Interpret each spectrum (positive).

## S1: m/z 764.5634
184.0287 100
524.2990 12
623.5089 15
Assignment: Best ion formula, uncertain: C44H79NO7P+. This ion alone may not settle the call. Confidence 0.51. RT = 18.6 min.
Fragment ions: 623.5089 C41H67O4+ | 184.0287 C8H9O3P+•

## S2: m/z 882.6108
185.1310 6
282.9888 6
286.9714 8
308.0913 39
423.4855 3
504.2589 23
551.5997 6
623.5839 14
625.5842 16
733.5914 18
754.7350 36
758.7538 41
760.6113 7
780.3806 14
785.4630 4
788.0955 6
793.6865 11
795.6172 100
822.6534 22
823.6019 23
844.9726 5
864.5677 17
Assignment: Best ion formula, uncertain: C45H89NO13P+. This ion alone may not settle the call. Confidence 0.70. RT = 18.8 min.
Fragment ions: 795.6172 C43H88O10P+ | 733.5914 C44H79NO7+• | 625.5842 C42H75NO2+• | 504.2589 C20H43NO11P+ | 308.0913 C11H19NO7P+

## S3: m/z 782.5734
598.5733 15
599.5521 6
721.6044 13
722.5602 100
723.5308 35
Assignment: Best ion formula, uncertain: C44H81NO8P+. RT = 18.9 min

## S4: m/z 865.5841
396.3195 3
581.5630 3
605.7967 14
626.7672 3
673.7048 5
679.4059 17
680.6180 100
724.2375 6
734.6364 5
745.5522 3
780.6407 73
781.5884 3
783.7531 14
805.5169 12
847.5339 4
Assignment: Best ion formula, uncertain: C45H86O13P+. This ion alone may not settle the call. Much of the strong signal is not assigned to this ion. RT = 18.9 min

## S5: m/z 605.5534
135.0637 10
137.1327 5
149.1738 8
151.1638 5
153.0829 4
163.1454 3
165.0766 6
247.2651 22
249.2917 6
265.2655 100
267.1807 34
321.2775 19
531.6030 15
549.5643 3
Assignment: Composition C39H73O4+; not identified further. A better scan would help confirm this. Much of the strong signal is not assigned to this ion. RT = 18.9 min

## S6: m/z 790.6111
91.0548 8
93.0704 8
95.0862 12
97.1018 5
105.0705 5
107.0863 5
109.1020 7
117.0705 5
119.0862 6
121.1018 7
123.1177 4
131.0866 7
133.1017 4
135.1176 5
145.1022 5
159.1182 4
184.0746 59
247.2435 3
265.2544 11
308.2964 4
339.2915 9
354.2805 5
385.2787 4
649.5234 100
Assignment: Small ions: 135.1176 C10H15+, 131.0866 C10H11+, 121.1018 C9H13+, 119.0862 C9H11+, 117.0705 C9H9+, 109.1020 C8H13+, 105.0705 C8H9+, 95.0862 C7H11+, 93.0704 C7H9+, 91.0548 C7H7+. No formula scored well. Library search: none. RT = 18.9 min

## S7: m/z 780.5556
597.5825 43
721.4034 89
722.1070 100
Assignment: Composition C42H80NNaO8P+; not identified further. A better scan would help confirm this. Much of the strong signal is not assigned to this ion. RT = 19.2 min

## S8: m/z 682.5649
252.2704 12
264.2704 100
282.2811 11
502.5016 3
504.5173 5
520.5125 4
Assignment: Likely the lipid HexCer 34:1;O2 (C40H77NO8, [M+H-H2O]+). Confidence 0.81. RT = 19.2 min.
Fragment ions: 504.5173 C34H66NO+ | 282.2811 C18H36NO+ | 264.2704 C18H34N+ | 252.2704 C17H34N+

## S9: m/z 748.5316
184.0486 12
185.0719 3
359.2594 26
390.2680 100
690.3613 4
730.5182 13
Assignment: Best ion formula, uncertain: C43H75NO7P+. A better scan would help confirm this. RT = 19.2 min

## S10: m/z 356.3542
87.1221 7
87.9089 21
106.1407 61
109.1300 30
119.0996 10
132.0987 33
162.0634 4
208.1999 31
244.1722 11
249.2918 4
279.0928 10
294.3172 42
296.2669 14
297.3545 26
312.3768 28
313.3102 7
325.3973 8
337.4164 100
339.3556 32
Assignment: Best ion formula, uncertain: C22H46NO2+. RT = 19.3 min

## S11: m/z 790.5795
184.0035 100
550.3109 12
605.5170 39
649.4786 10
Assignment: Best ion formula, uncertain: C46H81NO7P+. A better scan would help confirm this. Confidence 0.83. RT = 19.3 min

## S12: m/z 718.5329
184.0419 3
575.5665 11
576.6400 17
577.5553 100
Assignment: Best ion formula, uncertain: C39H75NO8P+. What was isolated is the M+2 isotope of that ion. RT = 19.4 min

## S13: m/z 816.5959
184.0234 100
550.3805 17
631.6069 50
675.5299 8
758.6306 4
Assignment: Best ion formula, uncertain: C48H83NO7P+. A better scan would help confirm this. RT = 19.5 min

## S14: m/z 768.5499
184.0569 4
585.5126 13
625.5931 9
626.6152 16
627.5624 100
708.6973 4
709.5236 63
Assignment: Likely the lipid PE 38:5 (C43H76NO8P, [M+H]+). What was isolated is the M+2 isotope of that ion. Confidence 0.80. RT = 19.5 min

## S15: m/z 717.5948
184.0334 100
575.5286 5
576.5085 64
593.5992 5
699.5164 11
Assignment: Best ion formula, uncertain: C40H82N2O6P+. A better scan would help confirm this. Much of the strong signal is not assigned to this ion. RT = 19.6 min

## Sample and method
Sample origin: Homo sapiens
Instrument: LTQ Orbitrap Velos
Time: 48 h
Material: cells
Treatment: viral protein NSP5 plasmid
Strain: HEK293T
Data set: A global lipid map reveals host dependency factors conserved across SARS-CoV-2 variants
